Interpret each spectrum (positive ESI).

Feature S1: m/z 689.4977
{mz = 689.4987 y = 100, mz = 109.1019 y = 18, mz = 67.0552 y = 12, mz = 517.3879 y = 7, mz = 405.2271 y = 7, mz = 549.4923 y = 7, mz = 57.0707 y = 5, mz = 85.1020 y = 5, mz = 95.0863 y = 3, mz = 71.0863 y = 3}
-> Ion formula probably C39H70NaO8+. Eluted at 22.7 min.
Peak assignments: 57.0707 = C4H9+; 67.0552 = C5H7+; 71.0863 = C5H11+; 85.1020 = C6H13+; 95.0863 = C7H11+; 109.1019 = C8H13+; 405.2271 = C21H34NaO6+; 517.3879 = C30H54NaO5+ loss of C9H16O3; 689.4987 = precursor

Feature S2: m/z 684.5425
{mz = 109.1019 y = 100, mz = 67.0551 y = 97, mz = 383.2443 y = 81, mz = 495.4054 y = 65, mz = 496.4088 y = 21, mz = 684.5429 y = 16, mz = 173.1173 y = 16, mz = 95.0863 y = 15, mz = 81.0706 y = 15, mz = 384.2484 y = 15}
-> Ion formula probably C39H74NO8+. Eluted at 23.1 min.
Peak assignments: 67.0551 = C5H7+; 81.0706 = C6H9+; 95.0863 = C7H11+; 109.1019 = C8H13+; 173.1173 = C9H17O3+; 383.2443 = C21H35O6+; 684.5429 = precursor

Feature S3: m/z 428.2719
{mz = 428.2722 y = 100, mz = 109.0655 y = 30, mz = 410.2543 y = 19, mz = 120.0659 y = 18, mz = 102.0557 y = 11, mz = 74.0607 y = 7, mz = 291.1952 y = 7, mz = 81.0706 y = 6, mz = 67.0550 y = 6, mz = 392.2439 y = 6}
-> By mass alone: 120.0659 C4H10NO3+, 109.0655 C7H9O+, 102.0557 C4H8NO2+, 81.0706 C6H9+, 74.0607 C3H8NO+, 67.0550 C5H7+. Formula: undetermined. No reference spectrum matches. Eluted at 15.2 min.

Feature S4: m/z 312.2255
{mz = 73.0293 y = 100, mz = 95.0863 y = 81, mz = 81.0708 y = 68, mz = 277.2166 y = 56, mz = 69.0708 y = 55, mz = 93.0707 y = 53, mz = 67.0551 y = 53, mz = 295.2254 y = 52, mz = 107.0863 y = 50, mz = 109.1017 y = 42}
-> By mass alone: 109.1017 C8H13+, 107.0863 C8H11+, 95.0863 C7H11+, 93.0707 C7H9+. Formula: undetermined. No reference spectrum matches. Eluted at 14.4 min.

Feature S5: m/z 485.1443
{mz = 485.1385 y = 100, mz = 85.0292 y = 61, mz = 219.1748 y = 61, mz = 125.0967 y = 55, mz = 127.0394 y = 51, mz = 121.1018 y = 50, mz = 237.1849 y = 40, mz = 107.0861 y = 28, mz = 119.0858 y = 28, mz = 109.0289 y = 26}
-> Ion formula probably C20H30KO11+. Another ion of the same compound would help confirm this. Estimated probability 0.64. Eluted at 13.9 min.
Peak assignments: 85.0292 = C4H5O2+; 107.0861 = C8H11+; 109.0289 = C6H5O2+; 119.0858 = C9H11+; 121.1018 = C9H13+; 125.0967 = C8H13O+; 127.0394 = C6H7O3+; 219.1748 = C15H23O+

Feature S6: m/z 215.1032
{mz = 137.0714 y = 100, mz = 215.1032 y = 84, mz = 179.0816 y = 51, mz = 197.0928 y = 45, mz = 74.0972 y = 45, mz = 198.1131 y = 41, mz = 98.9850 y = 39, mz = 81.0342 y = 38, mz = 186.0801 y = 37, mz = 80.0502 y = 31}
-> Ion formula probably C9H15N2O4+. Estimated probability 0.88. Eluted at 19.5 min.
Peak assignments: 74.0972 = C4H12N+ loss of C5H3NO4; 80.0502 = C5H6N+ loss of C4H9NO4; 81.0342 = C5H5O+ loss of C4H10N2O3; 137.0714 = C7H9N2O+ loss of C2H6O3; 179.0816 = C9H11N2O2+ loss of 2 H2O; 197.0928 = C9H13N2O3+ loss of H2O; 215.1032 = precursor

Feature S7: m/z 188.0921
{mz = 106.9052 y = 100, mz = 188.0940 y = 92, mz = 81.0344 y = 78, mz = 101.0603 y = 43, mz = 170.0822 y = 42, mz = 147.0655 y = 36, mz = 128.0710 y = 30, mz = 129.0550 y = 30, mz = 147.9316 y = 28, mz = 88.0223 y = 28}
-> Composition C8H14NO4+; not identified further. Estimated probability 0.98. Eluted at 21.8 min.
Peak assignments: 81.0344 = C5H5O+ loss of C3H9NO3; 101.0603 = C5H9O2+ loss of C3H5NO2; 128.0710 = C6H10NO2+ loss of C2H4O2; 129.0550 = C6H9O3+ loss of C2H5NO; 147.0655 = C6H11O4+ loss of C2H3N; 170.0822 = C8H12NO3+ loss of H2O; 188.0940 = precursor

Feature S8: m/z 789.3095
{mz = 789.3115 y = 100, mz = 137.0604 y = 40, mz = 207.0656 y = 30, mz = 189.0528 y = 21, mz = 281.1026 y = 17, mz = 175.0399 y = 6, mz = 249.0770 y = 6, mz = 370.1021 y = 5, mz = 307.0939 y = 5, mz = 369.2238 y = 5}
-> By mass alone: 137.0604 C8H9O2+. Formula: undetermined. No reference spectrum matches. Eluted at 14.3 min.

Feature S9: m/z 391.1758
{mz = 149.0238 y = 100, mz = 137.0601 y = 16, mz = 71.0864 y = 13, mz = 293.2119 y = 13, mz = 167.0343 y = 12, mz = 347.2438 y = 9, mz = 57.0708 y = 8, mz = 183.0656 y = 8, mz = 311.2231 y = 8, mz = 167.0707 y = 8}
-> Composition C21H27O7+; not identified further. A better scan would help confirm this. Estimated probability 0.92. Eluted at 12.7 min.
Peak assignments: 57.0708 = C4H9+; 71.0864 = C5H11+; 137.0601 = C8H9O2+; 149.0238 = C8H5O3+; 167.0343 = C8H7O4+; 167.0707 = C9H11O3+; 183.0656 = C9H11O4+

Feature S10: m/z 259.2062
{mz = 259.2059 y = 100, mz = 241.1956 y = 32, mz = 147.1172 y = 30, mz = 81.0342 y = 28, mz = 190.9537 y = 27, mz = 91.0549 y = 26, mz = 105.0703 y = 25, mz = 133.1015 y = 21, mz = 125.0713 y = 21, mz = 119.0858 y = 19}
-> Losses from the precursor: H2O to 241.1956. By mass alone: 147.1172 C11H15+, 133.1015 C10H13+, 119.0858 C9H11+, 105.0703 C8H9+, 91.0549 C7H7+, 81.0342 C5H5O+. Often a marker: 91.0549 (benzyl or tropylium); isomers are possible. Formula: undetermined. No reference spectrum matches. Eluted at 19.8 min.

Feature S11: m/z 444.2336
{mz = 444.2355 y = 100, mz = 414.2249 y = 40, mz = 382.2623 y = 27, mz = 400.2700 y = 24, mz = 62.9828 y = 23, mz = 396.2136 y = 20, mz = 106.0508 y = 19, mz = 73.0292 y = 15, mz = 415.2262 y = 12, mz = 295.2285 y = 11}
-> Losses from the precursor: CH2O to 414.2249. By mass alone: 106.0508 C3H8NO3+, 73.0292 C3H5O2+. Formula: undetermined. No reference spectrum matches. Eluted at 19.5 min.

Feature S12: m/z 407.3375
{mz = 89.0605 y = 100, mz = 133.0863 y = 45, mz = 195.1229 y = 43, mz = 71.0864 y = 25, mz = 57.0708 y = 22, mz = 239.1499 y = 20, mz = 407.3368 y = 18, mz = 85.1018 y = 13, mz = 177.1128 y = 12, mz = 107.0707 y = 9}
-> Likely Laureth-5, CCCCCCCCCCCCOCCOCCOCCOCCOCCO or a close isomer (C22H46O6, [M+H]+). Estimated probability 0.74. Eluted at 22.8 min.
Peak assignments: 57.0708 = C4H9+; 71.0864 = C5H11+; 85.1018 = C6H13+; 107.0707 = C4H11O3+; 195.1229 = C8H19O5+; 239.1499 = C10H23O6+ loss of C12H24; 407.3368 = precursor
Chance of each structure for C22H46O6 [M+H]+: 0.35 Laureth-5, CCCCCCCCCCCCOCCOCCOCCOCCOCCO; 0.04 CCCCCCCCC(C)CCOCCOCCOCCOCCOCCO; 0.03 CCCCCCC(C)CCCCOCCOCCOCCOCCOCCO; 0.58 none of these

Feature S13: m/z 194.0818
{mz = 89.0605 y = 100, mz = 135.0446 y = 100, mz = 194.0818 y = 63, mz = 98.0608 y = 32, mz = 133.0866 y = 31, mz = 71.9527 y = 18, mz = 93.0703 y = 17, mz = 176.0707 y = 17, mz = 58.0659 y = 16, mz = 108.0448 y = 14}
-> Composition C10H12NO3+; not identified further. A better scan would help confirm this. Estimated probability 0.96. Eluted at 21.9 min.
Peak assignments: 58.0659 = C3H8N+ loss of C7H4O3; 89.0605 = C4H9O2+ loss of C6H3NO; 93.0703 = C7H9+ loss of C3H3NO3; 98.0608 = C5H8NO+ loss of C5H4O2; 108.0448 = C6H6NO+ loss of C4H6O2; 135.0446 = C8H7O2+ loss of C2H5NO; 176.0707 = C10H10NO2+ loss of H2O; 194.0818 = precursor

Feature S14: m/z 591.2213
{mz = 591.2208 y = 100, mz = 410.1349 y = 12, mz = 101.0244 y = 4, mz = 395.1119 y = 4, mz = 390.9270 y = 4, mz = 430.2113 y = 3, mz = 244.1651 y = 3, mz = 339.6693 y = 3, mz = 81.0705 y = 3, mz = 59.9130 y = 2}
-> Ion formula probably C31H36NaO10+. Estimated probability 0.57. Eluted at 17.3 min.
Peak assignments: 81.0705 = C6H9+; 101.0244 = C4H5O3+; 395.1119 = C20H20NaO7+ loss of C11H16O3; 410.1349 = C21H23NaO7+•; 591.2208 = precursor

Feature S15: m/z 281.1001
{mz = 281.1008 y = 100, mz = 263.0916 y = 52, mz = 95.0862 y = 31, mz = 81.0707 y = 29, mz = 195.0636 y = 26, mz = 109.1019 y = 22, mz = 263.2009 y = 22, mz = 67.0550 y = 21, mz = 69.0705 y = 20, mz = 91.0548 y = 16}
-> Losses from the precursor: H2O to 263.0916. By mass alone: 109.1019 C8H13+, 95.0862 C7H11+, 91.0548 C7H7+, 81.0707 C6H9+, 69.0705 C5H9+, 67.0550 C5H7+. Often a marker: 91.0548 (benzyl or tropylium); isomers are possible. Formula: undetermined. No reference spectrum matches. Eluted at 14.6 min.

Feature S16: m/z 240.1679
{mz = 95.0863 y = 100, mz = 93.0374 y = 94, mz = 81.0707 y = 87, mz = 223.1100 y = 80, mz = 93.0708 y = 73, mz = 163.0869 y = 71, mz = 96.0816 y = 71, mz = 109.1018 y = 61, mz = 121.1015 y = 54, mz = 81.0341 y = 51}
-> Ion formula probably C14H23O3+. What was isolated is the M+1 isotope of that ion. Estimated probability 0.86. Eluted at 13.7 min.

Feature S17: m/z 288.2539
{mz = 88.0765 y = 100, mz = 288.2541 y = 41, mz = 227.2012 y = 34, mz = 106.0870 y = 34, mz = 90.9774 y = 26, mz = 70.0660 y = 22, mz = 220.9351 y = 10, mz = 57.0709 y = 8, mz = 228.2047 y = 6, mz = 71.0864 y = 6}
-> Tentatively Lauryl diethanolamide, CCCCCCCCCCCC(=O)N(CCO)CCO or a related isomer (C16H33NO3, [M+H]+). Estimated probability 0.59. Eluted at 20.5 min.
Peak assignments: 57.0709 = C4H9+; 70.0660 = C4H8N+; 71.0864 = C5H11+; 88.0765 = C4H10NO+; 106.0870 = C4H12NO2+ loss of C12H22O; 227.2012 = C14H27O2+ loss of C2H7NO; 288.2541 = precursor
Chance of each structure for C16H33NO3 [M+H]+: 0.59 Lauryl diethanolamide, CCCCCCCCCCCC(=O)N(CCO)CCO; 0.06 2-(2-hydroxyethylamino)ethyl dodecanoate, CCCCCCCCCCCC(=O)OCCNCCO; 0.35 none of these

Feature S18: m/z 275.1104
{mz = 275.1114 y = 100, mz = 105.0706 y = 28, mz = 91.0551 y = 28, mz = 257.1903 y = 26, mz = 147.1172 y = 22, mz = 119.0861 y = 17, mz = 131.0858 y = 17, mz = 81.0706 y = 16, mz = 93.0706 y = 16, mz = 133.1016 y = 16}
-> Ion formula probably C16H19O2S+. Estimated probability 0.60. Eluted at 21.4 min.
Peak assignments: 81.0706 = C6H9+ loss of C10H10O2S; 91.0551 = C7H7+ loss of C9H12O2S; 93.0706 = C7H9+ loss of C9H10O2S; 105.0706 = C8H9+ loss of C8H10O2S; 119.0861 = C9H11+ loss of C7H8O2S; 131.0858 = C10H11+ loss of C6H8O2S; 133.1016 = C10H13+ loss of C6H6O2S; 147.1172 = C11H15+ loss of C5H4O2S; 275.1114 = precursor

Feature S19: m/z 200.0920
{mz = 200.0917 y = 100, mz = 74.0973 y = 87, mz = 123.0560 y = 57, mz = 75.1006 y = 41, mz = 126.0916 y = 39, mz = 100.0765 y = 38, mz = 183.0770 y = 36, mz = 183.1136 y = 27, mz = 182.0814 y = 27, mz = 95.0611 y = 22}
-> Ion formula probably C9H14NO4+. Eluted at 19.6 min.

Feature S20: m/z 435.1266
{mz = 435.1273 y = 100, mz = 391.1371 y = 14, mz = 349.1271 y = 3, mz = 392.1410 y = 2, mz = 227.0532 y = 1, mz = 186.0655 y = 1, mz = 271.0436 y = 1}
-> C19H24NaO10+; most likely C19H24O10 as [M+Na]+. No structure assigned. Eluted at 12.8 min.

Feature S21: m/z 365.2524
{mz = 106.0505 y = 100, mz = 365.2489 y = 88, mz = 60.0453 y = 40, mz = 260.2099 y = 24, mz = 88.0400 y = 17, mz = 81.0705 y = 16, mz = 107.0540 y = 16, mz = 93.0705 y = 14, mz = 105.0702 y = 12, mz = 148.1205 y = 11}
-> By mass alone: 106.0505 C3H8NO3+, 105.0702 C8H9+, 93.0705 C7H9+, 88.0400 C3H6NO2+, 81.0705 C6H9+. Formula: undetermined. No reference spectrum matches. Eluted at 19.9 min.

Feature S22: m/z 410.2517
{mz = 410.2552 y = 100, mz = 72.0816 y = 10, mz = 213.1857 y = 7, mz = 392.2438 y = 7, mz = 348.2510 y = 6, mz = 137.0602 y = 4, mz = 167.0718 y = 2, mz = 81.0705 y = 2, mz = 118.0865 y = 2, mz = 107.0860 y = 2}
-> Ion formula probably C20H37NNaO6+. A better scan would help confirm this. Estimated probability 0.71. Eluted at 15.1 min.
Peak assignments: 72.0816 = C4H10N+; 81.0705 = C6H9+; 107.0860 = C8H11+; 118.0865 = C5H12NO2+; 137.0602 = C8H9O2+; 167.0718 = C9H11O3+; 213.1857 = C13H25O2+ loss of C7H12NNaO4; 392.2438 = C20H35NNaO5+ loss of H2O; 410.2552 = precursor
Chance of each structure for C20H37NO6 [M+Na]+: 0.12 CC1NC(CC(CC=O)C(O)CCCCCCC(O)CC(=O)O)CCC1O; 0.88 none of these

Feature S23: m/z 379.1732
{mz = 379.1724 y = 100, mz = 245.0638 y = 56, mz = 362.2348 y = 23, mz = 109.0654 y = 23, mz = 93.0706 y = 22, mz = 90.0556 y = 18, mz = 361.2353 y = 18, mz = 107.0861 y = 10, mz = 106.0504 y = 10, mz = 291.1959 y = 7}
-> By mass alone: 109.0654 C7H9O+, 107.0861 C8H11+, 106.0504 C3H8NO3+, 93.0706 C7H9+, 90.0556 C3H8NO2+. Formula: undetermined. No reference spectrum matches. Eluted at 15.8 min.

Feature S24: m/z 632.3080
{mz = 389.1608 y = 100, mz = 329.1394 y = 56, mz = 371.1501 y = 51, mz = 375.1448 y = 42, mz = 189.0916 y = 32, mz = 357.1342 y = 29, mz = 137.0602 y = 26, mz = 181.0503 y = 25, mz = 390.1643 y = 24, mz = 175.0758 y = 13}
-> Formula: undetermined. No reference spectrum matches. Eluted at 13.2 min.

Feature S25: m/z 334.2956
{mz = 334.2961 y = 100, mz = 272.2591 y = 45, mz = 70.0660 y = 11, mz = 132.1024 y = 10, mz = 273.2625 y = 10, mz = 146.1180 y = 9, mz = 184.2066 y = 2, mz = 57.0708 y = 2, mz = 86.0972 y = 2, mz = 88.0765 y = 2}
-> Tentatively 2-[2-[decyl-[2-(2-hydroxyethoxy)ethyl]amino]ethoxy]ethanol, CCCCCCCCCCN(CCOCCO)CCOCCO or a related isomer (C18H39NO4, [M+H]+). Class: Organonitrogen compounds. Estimated probability 0.61. Eluted at 16.5 min.
Peak assignments: 57.0708 = C4H9+; 70.0660 = C4H8N+; 86.0972 = C5H12N+; 88.0765 = C4H10NO+; 132.1024 = C6H14NO2+; 146.1180 = C7H16NO2+ loss of C11H24O2; 184.2066 = C12H26N+ loss of C6H14O4; 272.2591 = C16H34NO2+ loss of C2H6O2; 334.2961 = precursor
Chance of each structure for C18H39NO4 [M+H]+: 0.61 2-[2-[decyl-[2-(2-hydroxyethoxy)ethyl]amino]ethoxy]ethanol, CCCCCCCCCCN(CCOCCO)CCOCCO; 0.39 none of these

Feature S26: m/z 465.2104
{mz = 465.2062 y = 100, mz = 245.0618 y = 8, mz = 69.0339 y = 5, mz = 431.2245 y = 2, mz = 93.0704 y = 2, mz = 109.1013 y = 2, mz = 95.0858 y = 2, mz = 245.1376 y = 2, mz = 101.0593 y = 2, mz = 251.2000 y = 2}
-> Losses from the precursor: H2S to 431.2245. By mass alone: 109.1013 C8H13+, 95.0858 C7H11+, 93.0704 C7H9+, 69.0339 C4H5O+. Formula: undetermined. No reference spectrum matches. Eluted at 15.8 min.

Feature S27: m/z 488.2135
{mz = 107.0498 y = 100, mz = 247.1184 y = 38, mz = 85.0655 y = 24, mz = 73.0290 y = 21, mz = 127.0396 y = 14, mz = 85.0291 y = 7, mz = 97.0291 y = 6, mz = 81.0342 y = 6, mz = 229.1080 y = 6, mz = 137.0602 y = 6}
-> C22H34NO11+; most likely C22H30O11 as [M+NH4]+. No structure assigned. Estimated probability 0.72. Eluted at 14.9 min.
Peak assignments: 73.0290 = C3H5O2+; 81.0342 = C5H5O+; 85.0291 = C4H5O2+; 85.0655 = C5H9O+; 97.0291 = C5H5O2+; 107.0498 = C7H7O+; 127.0396 = C6H7O3+; 137.0602 = C8H9O2+; 229.1080 = C11H17O5+; 247.1184 = C11H19O6+

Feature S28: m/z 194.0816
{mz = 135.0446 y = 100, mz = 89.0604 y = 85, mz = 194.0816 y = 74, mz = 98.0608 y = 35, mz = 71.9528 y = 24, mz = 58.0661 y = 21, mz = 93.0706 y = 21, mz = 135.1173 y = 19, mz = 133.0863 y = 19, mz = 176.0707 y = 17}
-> C10H12NO3+; most likely C10H11NO3 as [M+H]+. No structure assigned. Estimated probability 0.72. Eluted at 19.4 min.
Peak assignments: 58.0661 = C3H8N+ loss of C7H4O3; 89.0604 = C4H9O2+ loss of C6H3NO; 93.0706 = C7H9+ loss of C3H3NO3; 98.0608 = C5H8NO+ loss of C5H4O2; 135.0446 = C8H7O2+ loss of C2H5NO; 176.0707 = C10H10NO2+ loss of H2O; 194.0816 = precursor
Chance of each structure for C10H11NO3 [M+H]+: 0.07 4-(acetamidomethyl)benzoic acid, CC(=O)NCc1ccc(C(=O)O)cc1; 0.05 N-[(E)-2-(2,5-dihydroxyphenyl)ethenyl]-N-methylformamide, CN(C=O)C=Cc1cc(O)ccc1O; 0.88 none of these

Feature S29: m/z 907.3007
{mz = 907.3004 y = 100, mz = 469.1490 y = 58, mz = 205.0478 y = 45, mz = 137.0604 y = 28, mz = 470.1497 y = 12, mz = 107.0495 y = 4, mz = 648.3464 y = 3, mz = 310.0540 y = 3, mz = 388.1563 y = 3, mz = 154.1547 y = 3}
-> By mass alone: 137.0604 C8H9O2+, 107.0495 C7H7O+. Formula: undetermined. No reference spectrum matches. Eluted at 14.4 min.

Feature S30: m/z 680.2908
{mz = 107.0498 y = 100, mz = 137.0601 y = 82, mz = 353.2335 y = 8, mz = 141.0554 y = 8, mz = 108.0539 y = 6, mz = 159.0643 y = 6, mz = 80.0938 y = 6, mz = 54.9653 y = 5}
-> By mass alone: 141.0554 C7H9O3+, 107.0498 C7H7O+. Formula: undetermined. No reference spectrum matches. Eluted at 16.2 min.

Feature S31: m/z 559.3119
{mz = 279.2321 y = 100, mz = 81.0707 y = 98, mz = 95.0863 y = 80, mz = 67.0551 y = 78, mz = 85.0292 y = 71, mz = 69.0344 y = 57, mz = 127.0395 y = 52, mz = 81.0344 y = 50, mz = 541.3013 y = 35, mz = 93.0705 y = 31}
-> Composition C28H47O11+; not identified further. Estimated probability 0.96. Eluted at 18.5 min.
Peak assignments: 67.0551 = C5H7+; 69.0344 = C4H5O+; 81.0344 = C5H5O+; 81.0707 = C6H9+; 85.0292 = C4H5O2+; 93.0705 = C7H9+; 95.0863 = C7H11+; 127.0395 = C6H7O3+

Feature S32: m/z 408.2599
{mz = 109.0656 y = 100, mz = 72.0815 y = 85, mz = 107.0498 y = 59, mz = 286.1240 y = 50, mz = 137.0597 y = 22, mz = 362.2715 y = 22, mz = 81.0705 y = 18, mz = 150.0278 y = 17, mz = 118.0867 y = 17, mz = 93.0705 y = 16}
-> Tentative formulas, best first: C19H38NO8+, score 0.73. Assuming C19H38NO8+: assigned ions: 137.0597 C8H9O2+, 109.0656 C7H9O+, 107.0498 C7H7O+, 93.0705 C7H9+, 81.0705 C6H9+. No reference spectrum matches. Eluted at 14.0 min.

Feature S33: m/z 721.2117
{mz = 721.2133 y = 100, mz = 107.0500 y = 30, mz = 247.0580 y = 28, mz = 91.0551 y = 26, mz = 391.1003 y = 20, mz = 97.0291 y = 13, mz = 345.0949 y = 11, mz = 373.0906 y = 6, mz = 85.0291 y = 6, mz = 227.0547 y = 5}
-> By mass alone: 107.0500 C7H7O+, 97.0291 C5H5O2+, 91.0551 C7H7+, 85.0291 C4H5O2+. Often a marker: 91.0551 (benzyl or tropylium); isomers are possible. Formula: undetermined. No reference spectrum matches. Eluted at 16.5 min.

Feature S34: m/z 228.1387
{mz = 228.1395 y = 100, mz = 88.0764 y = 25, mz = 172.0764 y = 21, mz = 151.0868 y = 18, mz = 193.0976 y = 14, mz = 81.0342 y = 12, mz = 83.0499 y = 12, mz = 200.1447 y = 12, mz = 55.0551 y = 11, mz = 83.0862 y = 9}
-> C15H18NO+; most likely C15H17NO as [M+H]+. No structure assigned. Estimated probability 0.72. Eluted at 16.4 min.
Peak assignments: 55.0551 = C4H7+ loss of C11H11NO; 81.0342 = C5H5O+ loss of C10H13N; 83.0499 = C5H7O+ loss of C10H11N; 83.0862 = C6H11+ loss of C9H7NO; 88.0764 = C4H10NO+ loss of C11H8; 172.0764 = C11H10NO+ loss of C4H8; 200.1447 = C14H18N+ loss of CO; 228.1395 = precursor

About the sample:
Organism: Cyrtopodium glutiniferum
Acquired on: Q Exactive Plus
Preparation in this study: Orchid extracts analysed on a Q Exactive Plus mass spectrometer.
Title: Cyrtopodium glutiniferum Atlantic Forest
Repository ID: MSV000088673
